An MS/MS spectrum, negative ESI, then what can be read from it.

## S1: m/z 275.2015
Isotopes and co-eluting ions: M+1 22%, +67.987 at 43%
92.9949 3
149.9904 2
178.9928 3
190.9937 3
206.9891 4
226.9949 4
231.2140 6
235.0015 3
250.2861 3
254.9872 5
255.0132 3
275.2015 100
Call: Ion formula probably C18H27O2-. Eluted at 9.2 min. Energy setting: 40.

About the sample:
Organism: Triticum aestivum
Instrument: Thermo Q Exactive HF-X Orbitrap
Preparation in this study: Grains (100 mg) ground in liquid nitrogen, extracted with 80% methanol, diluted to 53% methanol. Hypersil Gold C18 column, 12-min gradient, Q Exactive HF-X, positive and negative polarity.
Extract: 80% methanol
Method: negative polarity, C18
Material: grain
Strain: Zhoumai 22
Run details: cultivar: ZM22
Dataset: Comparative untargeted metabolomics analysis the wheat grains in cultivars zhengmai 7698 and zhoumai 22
